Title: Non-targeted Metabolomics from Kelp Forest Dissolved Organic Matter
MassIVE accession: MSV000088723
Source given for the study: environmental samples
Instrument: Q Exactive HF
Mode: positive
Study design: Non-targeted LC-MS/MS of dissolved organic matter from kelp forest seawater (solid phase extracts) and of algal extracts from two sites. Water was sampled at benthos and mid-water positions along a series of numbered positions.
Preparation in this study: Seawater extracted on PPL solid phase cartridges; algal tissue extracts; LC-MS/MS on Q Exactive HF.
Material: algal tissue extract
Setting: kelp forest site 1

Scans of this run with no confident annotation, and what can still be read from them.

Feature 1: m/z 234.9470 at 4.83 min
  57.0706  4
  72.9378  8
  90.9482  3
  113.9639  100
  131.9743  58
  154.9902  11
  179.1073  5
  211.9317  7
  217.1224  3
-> Reads as inorganic or metal-containing ion. Estimated probability 0.80.

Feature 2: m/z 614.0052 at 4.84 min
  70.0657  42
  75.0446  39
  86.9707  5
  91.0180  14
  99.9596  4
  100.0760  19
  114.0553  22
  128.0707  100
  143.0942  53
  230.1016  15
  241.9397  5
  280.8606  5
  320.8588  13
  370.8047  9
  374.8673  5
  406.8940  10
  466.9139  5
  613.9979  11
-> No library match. No confident formula. By mass alone: 128.0707 C6H10NO2+, 114.0553 C5H8NO2+, 100.0760 C5H10NO+, 75.0446 C3H7O2+, 70.0657 C4H8N+. Possible markers: 70.0657 (proline immonium).

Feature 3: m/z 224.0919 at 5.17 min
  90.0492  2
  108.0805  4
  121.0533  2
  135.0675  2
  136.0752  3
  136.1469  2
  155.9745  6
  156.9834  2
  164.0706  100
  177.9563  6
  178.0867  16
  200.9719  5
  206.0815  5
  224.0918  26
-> Likely formula C11H13NO4 ([M+H]+, ion C11H14NO4+). Estimated probability 0.72.
Fragment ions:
- 108.0805 = C7H10N+
- 164.0706 = C9H10NO2+ (C2H4O2 lost)
- 178.0867 = C10H12NO2+ (CH2O2 lost)
- 206.0815 = C11H12NO3+ (H2O lost)
- 224.0918 = C11H14NO4+ precursor

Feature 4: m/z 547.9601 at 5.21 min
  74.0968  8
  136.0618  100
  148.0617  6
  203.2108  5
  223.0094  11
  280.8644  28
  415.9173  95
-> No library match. No confident formula. By mass alone: 148.0617 C6H6N5+, 136.0618 C5H6N5+, 74.0968 C4H12N+. Possible markers: 136.0618 (protonated adenine).

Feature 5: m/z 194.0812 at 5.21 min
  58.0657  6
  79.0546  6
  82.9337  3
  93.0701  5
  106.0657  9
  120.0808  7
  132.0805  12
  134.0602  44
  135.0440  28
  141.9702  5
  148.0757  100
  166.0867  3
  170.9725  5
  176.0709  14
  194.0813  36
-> Tentative composition C10H12NO3+. The call may need more than this one scan. Estimated probability 0.84.
Fragment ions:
- 58.0657 = C3H8N+
- 79.0546 = C6H7+
- 93.0701 = C7H9+
- 106.0657 = C7H8N+ (C3H4O3 lost)
- 120.0808 = C8H10N+ (C2H2O3 lost)
- 132.0805 = C9H10N+ (CH2O3 lost)
- 134.0602 = C8H8NO+ (C2H4O2 lost)
- 135.0440 = C8H7O2+ (C2H5NO lost)
- 148.0757 = C9H10NO+ (CH2O2 lost)
- 176.0709 = C10H10NO2+ (H2O lost)
- 194.0813 = C10H12NO3+ precursor

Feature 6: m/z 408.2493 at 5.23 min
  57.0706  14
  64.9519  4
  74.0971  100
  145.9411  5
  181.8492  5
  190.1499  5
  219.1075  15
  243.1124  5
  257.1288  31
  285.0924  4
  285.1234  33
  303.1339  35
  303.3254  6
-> Tentative composition C21H34N3O5+. Another ion of the same compound would help confirm this. Some main peaks are unassigned, so the spectrum may be mixed.

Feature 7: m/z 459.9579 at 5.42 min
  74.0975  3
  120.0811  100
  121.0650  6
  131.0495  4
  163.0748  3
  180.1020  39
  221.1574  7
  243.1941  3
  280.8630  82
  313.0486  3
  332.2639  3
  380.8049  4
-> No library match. No confident formula. By mass alone: 121.0650 C8H9O+, 120.0811 C8H10N+. Possible markers: 120.0811 (phenylalanine immonium).

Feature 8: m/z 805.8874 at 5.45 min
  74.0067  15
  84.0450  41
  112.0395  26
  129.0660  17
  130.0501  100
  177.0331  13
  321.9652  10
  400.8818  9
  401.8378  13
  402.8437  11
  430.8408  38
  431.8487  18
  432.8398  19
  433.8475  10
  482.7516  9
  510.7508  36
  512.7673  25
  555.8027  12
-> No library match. No confident formula. By mass alone: 130.0501 C5H8NO3+, 129.0660 C5H9N2O2+, 112.0395 C5H6NO2+, 84.0450 C4H6NO+. Possible markers: 84.0450 (glutamate or glutamine fragment).

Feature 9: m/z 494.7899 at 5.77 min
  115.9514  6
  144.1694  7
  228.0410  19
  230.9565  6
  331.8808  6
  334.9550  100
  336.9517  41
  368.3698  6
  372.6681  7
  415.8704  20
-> Reads as inorganic or metal-containing ion. Estimated probability 0.80.

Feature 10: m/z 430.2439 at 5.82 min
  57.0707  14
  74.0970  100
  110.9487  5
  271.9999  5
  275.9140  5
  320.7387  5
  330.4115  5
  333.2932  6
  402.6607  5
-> Tentative composition C21H36NO8+. A better scan would help confirm this. Estimated probability 0.79.
Fragment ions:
- 57.0707 = C4H9+
- 74.0970 = C4H12N+

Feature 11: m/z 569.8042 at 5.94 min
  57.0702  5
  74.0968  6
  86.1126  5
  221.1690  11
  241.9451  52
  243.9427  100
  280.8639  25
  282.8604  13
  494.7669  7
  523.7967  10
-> Reads as inorganic or metal-containing ion. Estimated probability 0.65.

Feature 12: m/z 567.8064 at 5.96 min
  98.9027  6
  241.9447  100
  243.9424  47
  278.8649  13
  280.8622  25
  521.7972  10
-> Reads as inorganic or metal-containing ion. Estimated probability 0.65.

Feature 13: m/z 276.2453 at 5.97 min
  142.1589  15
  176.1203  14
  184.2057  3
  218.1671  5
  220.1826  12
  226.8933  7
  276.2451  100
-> Tentative composition C16H35ClN+. Estimated probability 0.82.
Possible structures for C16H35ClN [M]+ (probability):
- tributyl(4-chlorobutyl)azanium, CCCC[N+](CCCC)(CCCC)CCCCCl 0.22
- dibutyl-(3-chloropropyl)-pentylazanium, CCCCC[N+](CCCC)(CCCC)CCCCl 0.11
- something else 0.67
Fragment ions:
- 142.1589 = C9H20N+
- 176.1203 = C9H19ClN+
- 184.2057 = C12H26N+ (C4H9Cl lost)
- 218.1671 = C12H25ClN+ (C4H10 lost)
- 220.1826 = C12H27ClN+ (C4H8 lost)
- 276.2451 = C16H35ClN+ precursor

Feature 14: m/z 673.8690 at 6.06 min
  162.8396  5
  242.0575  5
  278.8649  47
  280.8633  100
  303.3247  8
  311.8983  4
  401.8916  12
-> Reads as inorganic or metal-containing ion. Estimated probability 0.65.

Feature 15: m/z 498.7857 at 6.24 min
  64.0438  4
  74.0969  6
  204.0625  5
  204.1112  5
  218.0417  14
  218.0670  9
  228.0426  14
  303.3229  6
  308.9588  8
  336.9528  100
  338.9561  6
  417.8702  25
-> Reads as inorganic or metal-containing ion. Estimated probability 0.80.

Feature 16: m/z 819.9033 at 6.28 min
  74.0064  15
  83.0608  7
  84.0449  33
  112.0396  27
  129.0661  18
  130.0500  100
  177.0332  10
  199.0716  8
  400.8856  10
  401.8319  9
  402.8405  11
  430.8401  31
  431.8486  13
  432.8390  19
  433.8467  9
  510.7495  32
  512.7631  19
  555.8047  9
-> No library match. No confident formula. By mass alone: 130.0500 C5H8NO3+, 129.0661 C5H9N2O2+, 112.0396 C5H6NO2+, 84.0449 C4H6NO+, 83.0608 C4H7N2+. Possible markers: 84.0449 (glutamate or glutamine fragment).

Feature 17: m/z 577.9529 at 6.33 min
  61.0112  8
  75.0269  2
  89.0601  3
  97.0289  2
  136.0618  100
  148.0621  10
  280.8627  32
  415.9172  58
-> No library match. No confident formula. By mass alone: 148.0621 C6H6N5+, 136.0618 C5H6N5+. Possible markers: 136.0618 (protonated adenine).

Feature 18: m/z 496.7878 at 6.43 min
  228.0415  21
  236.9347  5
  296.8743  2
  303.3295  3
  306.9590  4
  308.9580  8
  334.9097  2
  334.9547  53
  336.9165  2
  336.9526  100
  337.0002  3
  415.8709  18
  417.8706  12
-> Reads as inorganic or metal-containing ion. Estimated probability 0.80.

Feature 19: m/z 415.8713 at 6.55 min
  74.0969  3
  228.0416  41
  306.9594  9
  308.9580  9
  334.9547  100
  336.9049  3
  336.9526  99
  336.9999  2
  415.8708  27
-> Reads as inorganic or metal-containing ion. Estimated probability 0.65.

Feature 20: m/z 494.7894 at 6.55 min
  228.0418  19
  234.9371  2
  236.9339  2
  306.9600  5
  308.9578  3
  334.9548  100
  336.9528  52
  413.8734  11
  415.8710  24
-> Reads as inorganic or metal-containing ion. Estimated probability 0.80.

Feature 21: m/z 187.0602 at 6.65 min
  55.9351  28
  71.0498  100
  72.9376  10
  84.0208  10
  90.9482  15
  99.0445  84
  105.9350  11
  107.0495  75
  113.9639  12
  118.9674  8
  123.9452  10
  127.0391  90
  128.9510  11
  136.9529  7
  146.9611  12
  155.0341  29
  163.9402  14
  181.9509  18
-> Likely formula C8H10O5 ([M+H]+, ion C8H11O5+). Estimated probability 0.83.
Possible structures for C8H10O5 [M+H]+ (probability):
- COC1=CC(=O)C(OC)(OC)C1=O (in silico) 0.07
- methyl 4-methoxy-2-methyl-5-oxo-2H-furan-3-carboxylate, COC(=O)C1=C(OC)C(=O)OC1C 0.03
- something else 0.90
Fragment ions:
- 71.0498 = C4H7O+
- 99.0445 = C5H7O2+ (C3H4O3 lost)
- 107.0495 = C7H7O+ (CH4O4 lost)
- 127.0391 = C6H7O3+ (C2H4O2 lost)
- 155.0341 = C7H7O4+ (CH4O lost)

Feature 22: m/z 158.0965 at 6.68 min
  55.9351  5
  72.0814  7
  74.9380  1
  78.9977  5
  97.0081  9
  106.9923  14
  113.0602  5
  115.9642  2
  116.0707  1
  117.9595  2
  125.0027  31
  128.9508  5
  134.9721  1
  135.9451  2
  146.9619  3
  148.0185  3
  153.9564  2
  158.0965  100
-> Composition C11H12N+; not identified further. Another ion of the same compound would help confirm this.

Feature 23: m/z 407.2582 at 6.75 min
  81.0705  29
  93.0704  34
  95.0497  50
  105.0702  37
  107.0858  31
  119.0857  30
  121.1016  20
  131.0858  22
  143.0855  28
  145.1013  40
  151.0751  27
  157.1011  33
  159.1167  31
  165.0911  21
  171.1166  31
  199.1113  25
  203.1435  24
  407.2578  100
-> Tentative composition C27H35O3+. Estimated probability 0.84.
Fragment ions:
- 81.0705 = C6H9+
- 93.0704 = C7H9+
- 95.0497 = C6H7O+
- 105.0702 = C8H9+
- 107.0858 = C8H11+
- 119.0857 = C9H11+
- 121.1016 = C9H13+
- 131.0858 = C10H11+
- 143.0855 = C11H11+
- 145.1013 = C11H13+
- 151.0751 = C9H11O2+
- 157.1011 = C12H13+
- 159.1167 = C12H15+
- 165.0911 = C10H13O2+
- 171.1166 = C13H15+
- 199.1113 = C14H15O+
- 203.1435 = C14H19O+
- 407.2578 = C27H35O3+ precursor

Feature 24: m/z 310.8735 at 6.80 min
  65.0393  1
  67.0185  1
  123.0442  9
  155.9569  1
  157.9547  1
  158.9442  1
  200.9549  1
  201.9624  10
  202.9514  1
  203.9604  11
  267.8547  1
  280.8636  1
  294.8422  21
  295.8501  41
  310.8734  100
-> Reads as inorganic or metal-containing ion. Estimated probability 0.80.

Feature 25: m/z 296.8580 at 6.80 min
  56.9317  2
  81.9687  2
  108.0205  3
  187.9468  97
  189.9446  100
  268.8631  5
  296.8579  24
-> Reads as inorganic or metal-containing ion. Estimated probability 0.65.
